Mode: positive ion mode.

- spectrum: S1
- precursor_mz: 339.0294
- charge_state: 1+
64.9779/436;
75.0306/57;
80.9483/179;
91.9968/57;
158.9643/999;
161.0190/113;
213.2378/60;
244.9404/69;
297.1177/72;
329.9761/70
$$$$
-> Likely inorganic or metal-containing ion. Confidence 0.65. Observed at 0.7 min.

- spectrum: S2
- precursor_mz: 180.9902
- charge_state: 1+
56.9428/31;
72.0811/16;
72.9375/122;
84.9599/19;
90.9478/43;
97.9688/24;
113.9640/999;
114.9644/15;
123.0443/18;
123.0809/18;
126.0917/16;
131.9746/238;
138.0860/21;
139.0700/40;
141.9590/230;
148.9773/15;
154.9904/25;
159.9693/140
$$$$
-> Likely inorganic or metal-containing ion. Confidence 0.80. Observed at 0.7 min.

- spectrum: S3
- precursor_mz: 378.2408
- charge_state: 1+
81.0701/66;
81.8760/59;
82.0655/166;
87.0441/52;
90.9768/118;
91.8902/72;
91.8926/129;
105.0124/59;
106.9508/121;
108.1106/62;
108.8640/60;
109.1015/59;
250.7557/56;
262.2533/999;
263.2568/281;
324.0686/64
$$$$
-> The ion is C18H37NO5P+. Some main peaks are unassigned, so the spectrum may be mixed. Observed at 4.5 min.

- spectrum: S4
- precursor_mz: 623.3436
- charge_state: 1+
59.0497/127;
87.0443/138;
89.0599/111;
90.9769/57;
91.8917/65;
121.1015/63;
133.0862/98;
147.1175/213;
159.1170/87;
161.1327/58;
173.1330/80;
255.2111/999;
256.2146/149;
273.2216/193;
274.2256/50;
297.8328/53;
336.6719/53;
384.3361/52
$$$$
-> Ion formula probably C33H51O11+. Confidence 0.80. Observed at 4.7 min.
Peak formulas, by exact mass: m/z 59.0497 C3H7O+ | m/z 87.0443 C4H7O2+ | m/z 89.0599 C4H9O2+ | m/z 121.1015 C9H13+ | m/z 133.0862 C6H13O3+ | m/z 147.1175 C11H15+ | m/z 159.1170 C12H15+ | m/z 161.1327 C12H17+ | m/z 173.1330 C13H17+ | m/z 255.2111 C19H27+ | m/z 273.2216 C19H29O+

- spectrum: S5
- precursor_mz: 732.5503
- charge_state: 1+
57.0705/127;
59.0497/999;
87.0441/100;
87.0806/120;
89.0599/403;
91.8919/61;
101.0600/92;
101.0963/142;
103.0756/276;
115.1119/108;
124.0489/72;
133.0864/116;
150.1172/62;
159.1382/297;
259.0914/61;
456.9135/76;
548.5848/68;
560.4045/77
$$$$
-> C36H78NO13+; most likely C36H74O13 as [M+NH4]+. No structure assigned. Class: Organooxygen compounds. Confidence 0.89. Observed at 5.3 min.
Peak formulas, by exact mass: m/z 57.0705 C4H9+ | m/z 59.0497 C3H7O+ | m/z 87.0441 C4H7O2+ | m/z 87.0806 C5H11O+ | m/z 89.0599 C4H9O2+ | m/z 101.0600 C5H9O2+ | m/z 101.0963 C6H13O+ | m/z 103.0756 C5H11O2+ | m/z 115.1119 C7H15O+ | m/z 133.0864 C6H13O3+ | m/z 159.1382 C9H19O2+

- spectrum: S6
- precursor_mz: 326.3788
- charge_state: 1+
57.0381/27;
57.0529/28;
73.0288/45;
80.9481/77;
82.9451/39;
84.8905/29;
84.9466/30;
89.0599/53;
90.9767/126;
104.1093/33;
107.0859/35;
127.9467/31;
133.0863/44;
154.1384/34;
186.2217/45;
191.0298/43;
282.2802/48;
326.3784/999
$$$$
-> Ion formula probably C22H48N+. A better scan would help confirm this. Observed at 6.1 min.

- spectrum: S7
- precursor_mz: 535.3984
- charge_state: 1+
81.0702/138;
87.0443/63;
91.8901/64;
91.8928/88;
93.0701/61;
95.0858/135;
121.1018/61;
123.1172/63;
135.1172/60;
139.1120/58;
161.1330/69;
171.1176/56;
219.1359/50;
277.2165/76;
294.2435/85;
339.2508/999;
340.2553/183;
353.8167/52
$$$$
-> Small ions: 171.1176 C13H15+, 161.1330 C12H17+, 139.1120 C9H15O+, 135.1172 C10H15+, 123.1172 C9H15+, 121.1018 C9H13+, 95.0858 C7H11+, 93.0701 C7H9+, 87.0443 C4H7O2+, 81.0702 C6H9+. Observed at 6.7 min.

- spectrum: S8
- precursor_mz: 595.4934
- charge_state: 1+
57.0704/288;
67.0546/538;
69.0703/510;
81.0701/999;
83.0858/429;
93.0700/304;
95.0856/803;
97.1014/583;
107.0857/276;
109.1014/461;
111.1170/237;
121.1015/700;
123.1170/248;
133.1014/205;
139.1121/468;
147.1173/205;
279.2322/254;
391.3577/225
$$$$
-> C36H67O6+; most likely C36H66O6 as [M+H]+. No structure assigned. Confidence 0.85. Observed at 7.4 min.
Peak formulas, by exact mass: m/z 57.0704 C4H9+ | m/z 67.0546 C5H7+ | m/z 69.0703 C5H9+ | m/z 81.0701 C6H9+ | m/z 83.0858 C6H11+ | m/z 93.0700 C7H9+ | m/z 95.0856 C7H11+ | m/z 97.1014 C7H13+ | m/z 107.0857 C8H11+ | m/z 109.1014 C8H13+ | m/z 111.1170 C8H15+ | m/z 121.1015 C9H13+ | m/z 123.1170 C9H15+ | m/z 133.1014 C10H13+ | m/z 139.1121 C9H15O+ | m/z 147.1173 C11H15+ | m/z 279.2322 C18H31O2+ | m/z 391.3577 C26H47O2+

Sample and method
Species: Homo sapiens
Mass spectrometer: Q Exactive
Sample metadata: material: serum
Project: U19 T1000 Serum Untargeted Metabolomics
